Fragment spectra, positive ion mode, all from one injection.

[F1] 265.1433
145.1009, 299
159.1168, 272
179.1064, 269 [C11H15O2+ loss of C4H6O2]
191.1056, 267
201.1273, 323 [C14H17O+ loss of CH2O2 + H2O]
205.1228, 341 [C13H17O2+ loss of C2H4O2]
219.1365, 384
229.1227, 341 [C15H17O2+ loss of 2 H2O]
247.1078, 1000
247.1343, 487
Annotation: C15H21O4+; most likely C15H20O4 as [M+H]+. No structure assigned. RT 2.0 min.
Candidates, with the chance of each: artemisinin, CC1CCC2C(C)C(=O)OC3OC4(C)CCC1C32OO4 as [M+H-H2O]+, p=0.16; CC1C(=O)OC2C1CCC1(C)OC13CC1OC1(C)C23 as [M+H]+, p=0.04; CC(C(=O)O)=C1CCC2(C)CCC(=O)C(C)C2C1=O as [M+H]+, p=0.04; something else, p=0.76

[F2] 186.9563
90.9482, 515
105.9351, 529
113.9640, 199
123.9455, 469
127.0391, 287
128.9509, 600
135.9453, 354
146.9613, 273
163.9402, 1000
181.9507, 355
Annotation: Likely inorganic or metal-containing ion. RT 2.0 min.

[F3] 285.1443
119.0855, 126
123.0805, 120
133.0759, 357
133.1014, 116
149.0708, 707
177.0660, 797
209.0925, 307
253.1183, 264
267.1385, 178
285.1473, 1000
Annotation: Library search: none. Formula candidates: C13H21N2O5+ (62% of fragment height). Mass differences fit CH4O to 253.1183. By mass alone: 133.0759 C8H9N2+, 119.0855 C9H11+. RT 2.0 min.

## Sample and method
Source given for the study: environmental samples
Acquired on: Q Exactive
Preparation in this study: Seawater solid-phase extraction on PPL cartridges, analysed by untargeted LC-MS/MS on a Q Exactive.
Sample: extract: PPL solid-phase extraction; material: coastal sea water DOM
Title: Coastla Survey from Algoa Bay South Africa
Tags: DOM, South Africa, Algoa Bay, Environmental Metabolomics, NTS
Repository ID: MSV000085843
